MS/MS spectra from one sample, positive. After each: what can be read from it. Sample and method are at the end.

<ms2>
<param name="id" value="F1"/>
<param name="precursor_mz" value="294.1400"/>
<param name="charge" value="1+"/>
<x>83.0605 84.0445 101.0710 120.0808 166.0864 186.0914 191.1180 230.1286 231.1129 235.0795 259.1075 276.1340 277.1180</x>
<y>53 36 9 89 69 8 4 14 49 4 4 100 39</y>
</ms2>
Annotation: Low-mass fragments fit 101.0710 C4H9N2O+, 84.0445 C4H6NO+, 83.0605 C4H7N2+. No confident formula. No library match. Eluted at 63 s.

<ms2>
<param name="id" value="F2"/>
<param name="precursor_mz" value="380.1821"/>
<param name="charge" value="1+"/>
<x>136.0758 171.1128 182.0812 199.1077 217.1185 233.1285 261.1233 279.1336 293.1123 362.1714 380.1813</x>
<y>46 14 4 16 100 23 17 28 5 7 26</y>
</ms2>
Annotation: Likely Tyr-Pro-Thr, CC(O)C(NC(=O)C1CCCN1C(=O)C(N)Cc1ccc(O)cc1)C(=O)O or a close isomer (C18H25N3O6, [M+H]+). Estimated probability 0.73. Eluted at 64 s.
Chance of each structure for C18H25N3O6 [M+H]+: Tyr-Pro-Thr, CC(O)C(NC(=O)C1CCCN1C(=O)C(N)Cc1ccc(O)cc1)C(=O)O, p=0.73; none of these, p=0.27
Peaks: m/z 380.1813 C18H26N3O6+ (precursor); m/z 362.1714 C18H24N3O5+ (loss of H2O); m/z 293.1123 C14H17N2O5+ (loss of C4H9NO); m/z 279.1336 C14H19N2O4+; m/z 261.1233 C14H17N2O3+; m/z 233.1285 C13H17N2O2+; m/z 217.1185 C9H17N2O4+; m/z 199.1077 C9H15N2O3+; m/z 182.0812 C9H12NO3+; m/z 171.1128 C8H15N2O2+; m/z 136.0758 C8H10NO+

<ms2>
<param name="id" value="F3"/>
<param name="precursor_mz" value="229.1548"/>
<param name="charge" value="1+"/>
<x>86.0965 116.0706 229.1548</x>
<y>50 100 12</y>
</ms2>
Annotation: Likely formula C11H20N2O3 ([M+H]+, ion C11H21N2O3+). Estimated probability 0.99. Eluted at 64 s.
Chance of each structure for C11H20N2O3 [M+H]+: H-Ile-Pro-OH, CCC(C)C(N)C(=O)N1CCCC1C(=O)O, p=0.29; Leucylproline, CC(C)CC(N)C(=O)N1CCCC1C(=O)O, p=0.17; none of these, p=0.54
Peaks: m/z 229.1548 C11H21N2O3+ (precursor); m/z 116.0706 C5H10NO2+; m/z 86.0965 C5H12N+

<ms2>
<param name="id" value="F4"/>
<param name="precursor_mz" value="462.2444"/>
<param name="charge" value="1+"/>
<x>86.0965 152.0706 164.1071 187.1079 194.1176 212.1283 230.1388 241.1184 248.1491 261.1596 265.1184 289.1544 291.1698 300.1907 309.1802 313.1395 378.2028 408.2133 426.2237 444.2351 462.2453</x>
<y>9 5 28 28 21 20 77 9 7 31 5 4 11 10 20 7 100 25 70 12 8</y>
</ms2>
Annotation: Likely formula C20H35N3O9 ([M+H]+, ion C20H36N3O9+). Class: Carboxylic acids and derivatives. A better scan would help confirm this. Estimated probability 0.84. Eluted at 65 s.
Chance of each structure for C20H35N3O9 [M+H]+: CCC(C)C(NCC(=O)C(O)C(O)C(O)CO)C(=O)N1CCCC1C(=O)NC(C)C(=O)O (in silico), p=0.07; CC(C)CC(NCC(=O)C(O)C(O)C(O)CO)C(=O)N1CCCC1C(=O)NC(C)C(=O)O (in silico), p=0.07; none of these, p=0.86
Peaks: m/z 462.2453 C20H36N3O9+ (precursor); m/z 444.2351 C20H34N3O8+ (loss of H2O); m/z 426.2237 C20H32N3O7+ (loss of 2 H2O); m/z 408.2133 C20H30N3O6+ (loss of 3 H2O); m/z 378.2028 C19H28N3O5+ (loss of CH8O4); m/z 313.1395 C14H21N2O6+; m/z 309.1802 C16H25N2O4+; m/z 300.1907 C14H26N3O4+; m/z 248.1491 C11H22NO5+; m/z 241.1184 C11H17N2O4+; m/z 230.1388 C11H20NO4+; m/z 212.1283 C11H18NO3+; m/z 194.1176 C11H16NO2+; m/z 187.1079 C8H15N2O3+; m/z 164.1071 C10H14NO+; m/z 152.0706 C8H10NO2+; m/z 86.0965 C5H12N+

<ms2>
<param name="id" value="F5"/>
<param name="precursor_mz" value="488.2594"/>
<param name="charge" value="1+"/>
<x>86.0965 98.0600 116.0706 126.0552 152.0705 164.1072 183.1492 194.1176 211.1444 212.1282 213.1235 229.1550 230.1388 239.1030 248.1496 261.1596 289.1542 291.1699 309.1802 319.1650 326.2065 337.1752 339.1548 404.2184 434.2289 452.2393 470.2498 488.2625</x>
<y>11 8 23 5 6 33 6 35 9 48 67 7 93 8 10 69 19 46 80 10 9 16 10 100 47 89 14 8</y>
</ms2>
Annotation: Likely formula C22H37N3O9 ([M+H]+, ion C22H38N3O9+). Estimated probability 0.85. Eluted at 66 s.
Chance of each structure for C22H37N3O9 [M+H]+: CC(C)CC(NCC(=O)C(O)C(O)C(O)CO)C(=O)N1CCCC1C(=O)N1CCCC1C(=O)O (in silico), p=0.09; CCC(C)C(NCC(=O)C(O)C(O)C(O)CO)C(=O)N1CCCC1C(=O)N1CCCC1C(=O)O (in silico), p=0.05; none of these, p=0.86
Peaks: m/z 488.2625 C22H38N3O9+ (precursor); m/z 470.2498 C22H36N3O8+ (loss of H2O); m/z 452.2393 C22H34N3O7+ (loss of 2 H2O); m/z 434.2289 C22H32N3O6+ (loss of 3 H2O); m/z 404.2184 C21H30N3O5+ (loss of CH8O4); m/z 339.1548 C16H23N2O6+; m/z 337.1752 C17H25N2O5+; m/z 326.2065 C16H28N3O4+; m/z 309.1802 C16H25N2O4+; m/z 291.1699 C16H23N2O3+; m/z 261.1596 C15H21N2O2+; m/z 248.1496 C11H22NO5+; m/z 239.1030 C11H15N2O4+; m/z 230.1388 C11H20NO4+; m/z 229.1550 C11H21N2O3+; m/z 213.1235 C10H17N2O3+; m/z 212.1282 C11H18NO3+; m/z 211.1444 C11H19N2O2+; m/z 194.1176 C11H16NO2+; m/z 183.1492 C10H19N2O+; m/z 164.1072 C10H14NO+; m/z 152.0705 C8H10NO2+; m/z 126.0552 C6H8NO2+; m/z 116.0706 C5H10NO2+; m/z 98.0600 C5H8NO+; m/z 86.0965 C5H12N+

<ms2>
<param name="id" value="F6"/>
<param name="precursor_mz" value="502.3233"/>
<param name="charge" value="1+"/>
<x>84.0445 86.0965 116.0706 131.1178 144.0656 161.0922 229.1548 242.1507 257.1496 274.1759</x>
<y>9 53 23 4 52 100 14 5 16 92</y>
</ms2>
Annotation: Tentative composition C23H44N5O7+. Estimated probability 0.70. Eluted at 66 s.
Peaks: m/z 274.1759 C12H24N3O4+; m/z 257.1496 C12H21N2O4+; m/z 242.1507 C11H20N3O3+; m/z 229.1548 C11H21N2O3+; m/z 161.0922 C6H13N2O3+; m/z 144.0656 C6H10NO3+; m/z 131.1178 C6H15N2O+; m/z 116.0706 C5H10NO2+; m/z 86.0965 C5H12N+; m/z 84.0445 C4H6NO+

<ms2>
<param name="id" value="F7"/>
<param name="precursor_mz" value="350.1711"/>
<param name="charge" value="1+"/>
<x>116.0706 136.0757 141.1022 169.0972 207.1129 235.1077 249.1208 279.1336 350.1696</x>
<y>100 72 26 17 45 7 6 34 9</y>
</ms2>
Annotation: Likely Ala-Tyr-Pro, CC(N)C(=O)NC(Cc1ccc(O)cc1)C(=O)N1CCCC1C(=O)O or a close isomer (C17H23N3O5, [M+H]+). Class: Carboxylic acids and derivatives. Estimated probability 0.71. Eluted at 68 s.
Chance of each structure for C17H23N3O5 [M+H]+: Ala-Tyr-Pro, CC(N)C(=O)NC(Cc1ccc(O)cc1)C(=O)N1CCCC1C(=O)O, p=0.71; none of these, p=0.29
Peaks: m/z 350.1696 C17H24N3O5+ (precursor); m/z 279.1336 C14H19N2O4+ (loss of C3H5NO); m/z 235.1077 C12H15N2O3+; m/z 207.1129 C11H15N2O2+; m/z 169.0972 C8H13N2O2+; m/z 141.1022 C7H13N2O+; m/z 136.0757 C8H10NO+; m/z 116.0706 C5H10NO2+

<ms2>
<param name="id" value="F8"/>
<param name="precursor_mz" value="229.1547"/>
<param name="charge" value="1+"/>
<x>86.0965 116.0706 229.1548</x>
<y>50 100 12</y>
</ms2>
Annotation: Likely formula C11H20N2O3 ([M+H]+, ion C11H21N2O3+). Class: Carboxylic acids and derivatives. Estimated probability 0.99. Eluted at 70 s.
Chance of each structure for C11H20N2O3 [M+H]+: H-Ile-Pro-OH, CCC(C)C(N)C(=O)N1CCCC1C(=O)O, p=0.29; Leucylproline, CC(C)CC(N)C(=O)N1CCCC1C(=O)O, p=0.17; none of these, p=0.54
Peaks: m/z 229.1548 C11H21N2O3+ (precursor); m/z 116.0706 C5H10NO2+; m/z 86.0965 C5H12N+

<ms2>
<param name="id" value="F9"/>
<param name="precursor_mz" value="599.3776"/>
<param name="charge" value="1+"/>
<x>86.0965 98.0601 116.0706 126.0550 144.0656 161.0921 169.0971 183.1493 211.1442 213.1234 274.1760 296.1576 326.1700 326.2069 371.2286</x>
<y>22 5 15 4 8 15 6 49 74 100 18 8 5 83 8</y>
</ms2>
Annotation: Low-mass fragments fit 144.0656 C6H10NO3+, 116.0706 C5H10NO2+, 86.0965 C5H12N+. No confident formula. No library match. Eluted at 70 s.

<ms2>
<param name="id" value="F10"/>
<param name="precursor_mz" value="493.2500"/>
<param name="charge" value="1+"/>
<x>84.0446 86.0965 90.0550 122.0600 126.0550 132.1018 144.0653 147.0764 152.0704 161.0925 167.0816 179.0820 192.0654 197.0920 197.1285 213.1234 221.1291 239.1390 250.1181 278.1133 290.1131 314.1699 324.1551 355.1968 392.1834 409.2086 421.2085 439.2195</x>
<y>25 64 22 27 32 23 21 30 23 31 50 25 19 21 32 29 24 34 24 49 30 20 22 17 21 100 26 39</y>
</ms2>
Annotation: Likely formula C20H36N4O10 ([M+H]+, ion C20H37N4O10+). A better scan would help confirm this. Estimated probability 0.71. Eluted at 72 s.
Peaks: m/z 439.2195 C20H31N4O7+ (loss of 3 H2O); m/z 392.1834 C19H26N3O6+; m/z 324.1551 C17H24O6+•; m/z 314.1699 C14H24N3O5+; m/z 250.1181 C12H16N3O3+; m/z 239.1390 C12H19N2O3+; m/z 221.1291 C12H17N2O2+; m/z 213.1234 C10H17N2O3+; m/z 197.1285 C10H17N2O2+; m/z 197.0920 C9H13N2O3+; m/z 192.0654 C10H10NO3+; m/z 179.0820 C9H11N2O2+; m/z 167.0816 C8H11N2O2+; m/z 161.0925 C6H13N2O3+; m/z 152.0704 C8H10NO2+; m/z 147.0764 C5H11N2O3+; m/z 144.0653 C6H10NO3+; m/z 132.1018 C6H14NO2+; m/z 126.0550 C6H8NO2+; m/z 122.0600 C7H8NO+; m/z 90.0550 C3H8NO2+; m/z 86.0965 C5H12N+; m/z 84.0446 C4H6NO+

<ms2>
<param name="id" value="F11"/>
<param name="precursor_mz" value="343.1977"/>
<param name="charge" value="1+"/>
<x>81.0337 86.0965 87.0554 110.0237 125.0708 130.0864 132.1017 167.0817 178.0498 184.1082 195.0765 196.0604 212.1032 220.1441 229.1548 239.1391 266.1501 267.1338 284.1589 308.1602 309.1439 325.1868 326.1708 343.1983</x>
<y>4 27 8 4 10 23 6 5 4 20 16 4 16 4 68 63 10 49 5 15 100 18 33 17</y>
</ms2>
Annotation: Tentative composition C15H27N4O5+. Estimated probability 0.77. Eluted at 73 s.
Peaks: m/z 343.1983 C15H27N4O5+ (precursor); m/z 326.1708 C15H24N3O5+ (loss of NH3); m/z 325.1868 C15H25N4O4+ (loss of H2O); m/z 308.1602 C15H22N3O4+ (loss of H2O + NH3); m/z 284.1589 C13H22N3O4+ (loss of C2H5NO); m/z 267.1338 C13H19N2O4+ (loss of C2H8N2O); m/z 266.1501 C13H20N3O3+ (loss of C2H7NO2); m/z 239.1391 C12H19N2O3+; m/z 229.1548 C11H21N2O3+; m/z 220.1441 C12H18N3O+; m/z 212.1032 C9H14N3O3+; m/z 196.0604 C9H10NO4+; m/z 195.0765 C9H11N2O3+; m/z 184.1082 C8H14N3O2+; m/z 178.0498 C9H8NO3+; m/z 167.0817 C8H11N2O2+; m/z 132.1017 C6H14NO2+; m/z 130.0864 C6H12NO2+; m/z 125.0708 C6H9N2O+; m/z 110.0237 C5H4NO2+; m/z 87.0554 C3H7N2O+; m/z 86.0965 C5H12N+; m/z 81.0337 C5H5O+

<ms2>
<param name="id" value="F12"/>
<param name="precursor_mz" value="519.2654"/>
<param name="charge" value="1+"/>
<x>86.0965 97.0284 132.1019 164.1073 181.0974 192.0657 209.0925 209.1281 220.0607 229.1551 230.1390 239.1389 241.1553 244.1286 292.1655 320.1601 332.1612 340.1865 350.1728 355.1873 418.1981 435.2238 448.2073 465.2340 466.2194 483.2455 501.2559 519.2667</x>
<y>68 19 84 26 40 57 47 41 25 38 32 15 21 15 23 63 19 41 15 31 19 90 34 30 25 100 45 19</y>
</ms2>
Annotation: Likely formula C22H38N4O10 ([M+H]+, ion C22H39N4O10+). Estimated probability 0.75. Eluted at 75 s.
Peaks: m/z 519.2667 C22H39N4O10+ (precursor); m/z 501.2559 C22H37N4O9+ (loss of H2O); m/z 483.2455 C22H35N4O8+ (loss of 2 H2O); m/z 466.2194 C22H32N3O8+ (loss of 2 H2O + NH3); m/z 465.2340 C22H33N4O7+ (loss of 3 H2O); m/z 448.2073 C22H30N3O7+ (loss of H9NO3); m/z 418.1981 C21H28N3O6+; m/z 355.1873 C17H27N2O6+; m/z 350.1728 C19H26O6+•; m/z 340.1865 C16H26N3O5+; m/z 332.1612 C19H24O5+•; m/z 320.1601 C18H24O5+•; m/z 292.1655 C15H22N3O3+; m/z 244.1286 C10H18N3O4+; m/z 241.1553 C12H21N2O3+; m/z 239.1389 C12H19N2O3+; m/z 230.1390 C11H20NO4+; m/z 229.1551 C11H21N2O3+; m/z 220.0607 C11H10NO4+; m/z 209.1281 C11H17N2O2+; m/z 209.0925 C10H13N2O3+; m/z 192.0657 C10H10NO3+; m/z 181.0974 C9H13N2O2+; m/z 164.1073 C10H14NO+; m/z 132.1019 C6H14NO2+; m/z 97.0284 C5H5O2+; m/z 86.0965 C5H12N+

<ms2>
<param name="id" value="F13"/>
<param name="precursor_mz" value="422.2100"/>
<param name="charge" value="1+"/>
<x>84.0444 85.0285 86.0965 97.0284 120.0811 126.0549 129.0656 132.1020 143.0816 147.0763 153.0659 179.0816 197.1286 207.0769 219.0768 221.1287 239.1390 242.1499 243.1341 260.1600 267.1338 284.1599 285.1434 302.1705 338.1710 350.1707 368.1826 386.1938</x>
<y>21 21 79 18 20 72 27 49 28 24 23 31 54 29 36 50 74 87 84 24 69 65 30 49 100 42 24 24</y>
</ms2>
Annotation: Tentative composition C17H32N3O9+. A better scan would help confirm this. Estimated probability 0.61. Eluted at 75 s.
Peaks: m/z 386.1938 C17H28N3O7+ (loss of 2 H2O); m/z 368.1826 C17H26N3O6+ (loss of 3 H2O); m/z 350.1707 C17H24N3O5+ (loss of H8O4); m/z 338.1710 C16H24N3O5+ (loss of CH8O4); m/z 302.1705 C13H24N3O5+; m/z 285.1434 C13H21N2O5+; m/z 284.1599 C13H22N3O4+; m/z 260.1600 C11H22N3O4+; m/z 243.1341 C11H19N2O4+; m/z 242.1499 C11H20N3O3+; m/z 239.1390 C12H19N2O3+; m/z 221.1287 C12H17N2O2+; m/z 219.0768 C11H11N2O3+; m/z 207.0769 C10H11N2O3+; m/z 197.1286 C10H17N2O2+; m/z 179.0816 C9H11N2O2+; m/z 153.0659 C7H9N2O2+; m/z 147.0763 C5H11N2O3+; m/z 143.0816 C6H11N2O2+; m/z 132.1020 C6H14NO2+; m/z 129.0656 C5H9N2O2+; m/z 126.0549 C6H8NO2+; m/z 120.0811 C8H10N+; m/z 97.0284 C5H5O2+; m/z 86.0965 C5H12N+; m/z 85.0285 C4H5O2+; m/z 84.0444 C4H6NO+

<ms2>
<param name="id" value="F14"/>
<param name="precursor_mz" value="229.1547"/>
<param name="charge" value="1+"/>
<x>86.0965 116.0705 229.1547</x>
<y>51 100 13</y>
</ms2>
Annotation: Likely formula C11H20N2O3 ([M+H]+, ion C11H21N2O3+). Estimated probability 0.99. Eluted at 76 s.
Chance of each structure for C11H20N2O3 [M+H]+: H-Ile-Pro-OH, CCC(C)C(N)C(=O)N1CCCC1C(=O)O, p=0.29; Leucylproline, CC(C)CC(N)C(=O)N1CCCC1C(=O)O, p=0.17; none of these, p=0.54
Peaks: m/z 229.1547 C11H21N2O3+ (precursor); m/z 116.0705 C5H10NO2+; m/z 86.0965 C5H12N+

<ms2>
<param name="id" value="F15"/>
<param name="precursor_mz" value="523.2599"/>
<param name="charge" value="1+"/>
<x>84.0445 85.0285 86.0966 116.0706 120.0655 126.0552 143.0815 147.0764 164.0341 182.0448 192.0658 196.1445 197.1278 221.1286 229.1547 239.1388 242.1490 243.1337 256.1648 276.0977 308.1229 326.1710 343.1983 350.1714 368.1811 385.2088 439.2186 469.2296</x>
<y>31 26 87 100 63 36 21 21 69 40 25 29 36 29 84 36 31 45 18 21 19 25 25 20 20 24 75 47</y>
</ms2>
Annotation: Likely formula C21H38N4O11 ([M+H]+, ion C21H39N4O11+). Estimated probability 0.76. Eluted at 79 s.
Peaks: m/z 469.2296 C21H33N4O8+ (loss of 3 H2O); m/z 350.1714 C19H26O6+•; m/z 343.1983 C15H27N4O5+; m/z 326.1710 C15H24N3O5+; m/z 276.0977 C13H14N3O4+; m/z 256.1648 C12H22N3O3+; m/z 243.1337 C11H19N2O4+; m/z 242.1490 C11H20N3O3+; m/z 239.1388 C12H19N2O3+; m/z 229.1547 C11H21N2O3+; m/z 221.1286 C12H17N2O2+; m/z 197.1278 C10H17N2O2+; m/z 196.1445 C10H18N3O+; m/z 192.0658 C10H10NO3+; m/z 182.0448 C8H8NO4+; m/z 164.0341 C8H6NO3+; m/z 147.0764 C5H11N2O3+; m/z 143.0815 C6H11N2O2+; m/z 126.0552 C6H8NO2+; m/z 120.0655 C4H10NO3+; m/z 116.0706 C5H10NO2+; m/z 86.0966 C5H12N+; m/z 85.0285 C4H5O2+; m/z 84.0445 C4H6NO+

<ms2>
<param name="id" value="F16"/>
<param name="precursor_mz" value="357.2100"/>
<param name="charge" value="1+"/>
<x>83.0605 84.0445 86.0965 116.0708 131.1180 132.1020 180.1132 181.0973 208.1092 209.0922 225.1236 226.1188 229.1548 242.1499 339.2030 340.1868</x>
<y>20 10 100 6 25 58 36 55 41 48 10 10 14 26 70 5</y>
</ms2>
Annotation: Tentative composition C16H29N4O5+. Estimated probability 0.79. Eluted at 79 s.
Peaks: m/z 340.1868 C16H26N3O5+ (loss of NH3); m/z 339.2030 C16H27N4O4+ (loss of H2O); m/z 242.1499 C11H20N3O3+; m/z 229.1548 C11H21N2O3+; m/z 226.1188 C10H16N3O3+; m/z 225.1236 C11H17N2O3+; m/z 209.0922 C10H13N2O3+; m/z 181.0973 C9H13N2O2+; m/z 180.1132 C9H14N3O+; m/z 132.1020 C6H14NO2+; m/z 131.1180 C6H15N2O+; m/z 116.0708 C5H10NO2+; m/z 86.0965 C5H12N+; m/z 84.0445 C4H6NO+; m/z 83.0605 C4H7N2+

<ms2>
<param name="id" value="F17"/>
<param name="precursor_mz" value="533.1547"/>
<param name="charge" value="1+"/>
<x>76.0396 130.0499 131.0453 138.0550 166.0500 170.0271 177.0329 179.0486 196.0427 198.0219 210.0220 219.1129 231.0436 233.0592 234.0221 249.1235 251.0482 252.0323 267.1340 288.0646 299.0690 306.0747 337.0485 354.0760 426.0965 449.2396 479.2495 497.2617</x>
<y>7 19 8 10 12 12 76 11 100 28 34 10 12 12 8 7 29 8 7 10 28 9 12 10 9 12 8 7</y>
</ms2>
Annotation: Likely formula C20H28N4O11S ([M+H]+, ion C20H29N4O11S+). Class: Carboxylic acids and derivatives. Estimated probability 0.81. Eluted at 80 s.
Peaks: m/z 426.0965 C17H20N3O8S+; m/z 337.0485 C14H13N2O6S+; m/z 299.0690 C12H15N2O5S+; m/z 267.1340 C13H19N2O4+; m/z 249.1235 C13H17N2O3+; m/z 234.0221 C11H8NO3S+; m/z 219.1129 C12H15N2O2+; m/z 210.0220 C9H8NO3S+; m/z 198.0219 C8H8NO3S+; m/z 196.0427 C9H10NO2S+; m/z 170.0271 C7H8NO2S+; m/z 166.0500 C8H8NO3+; m/z 138.0550 C7H8NO2+; m/z 131.0453 C4H7N2O3+; m/z 130.0499 C5H8NO3+; m/z 76.0396 C2H6NO2+

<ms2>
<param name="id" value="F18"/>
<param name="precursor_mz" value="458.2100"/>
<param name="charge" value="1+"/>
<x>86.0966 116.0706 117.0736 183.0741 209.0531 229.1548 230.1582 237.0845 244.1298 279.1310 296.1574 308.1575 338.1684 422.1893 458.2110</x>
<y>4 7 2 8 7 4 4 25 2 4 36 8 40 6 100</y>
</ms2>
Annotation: Tentative composition C18H33N3NaO9+. Estimated probability 0.63. Eluted at 81 s.
Peaks: m/z 458.2110 C18H33N3NaO9+ (precursor); m/z 338.1684 C14H25N3NaO5+; m/z 308.1575 C13H23N3NaO4+; m/z 296.1574 C12H23N3NaO4+; m/z 279.1310 C12H20N2NaO4+; m/z 237.0845 C9H14N2NaO4+; m/z 209.0531 C7H10N2NaO4+; m/z 183.0741 C6H12N2NaO3+; m/z 116.0706 C5H10NO2+; m/z 86.0966 C5H12N+

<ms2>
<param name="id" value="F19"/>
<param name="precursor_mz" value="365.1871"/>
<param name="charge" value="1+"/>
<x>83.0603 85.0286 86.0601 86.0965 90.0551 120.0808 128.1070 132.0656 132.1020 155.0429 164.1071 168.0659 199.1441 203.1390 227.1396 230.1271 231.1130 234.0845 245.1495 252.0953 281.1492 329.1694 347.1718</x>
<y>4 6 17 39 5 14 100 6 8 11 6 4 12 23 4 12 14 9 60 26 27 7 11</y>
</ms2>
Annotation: Low-mass fragments fit 132.0656 C5H10NO3+, 120.0808 C8H10N+, 90.0551 C3H8NO2+, 86.0965 C5H12N+, 86.0601 C4H8NO+, 85.0286 C4H5O2+. No confident formula. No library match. Eluted at 81 s.

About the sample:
Organism or sample type: Zea mays, Bacillus subtilis
Acquired on: Q-Exactive
Preparation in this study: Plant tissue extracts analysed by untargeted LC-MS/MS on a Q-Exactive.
Material: seed
Time: time point T1
Study: Corn Time Laps II
Accession: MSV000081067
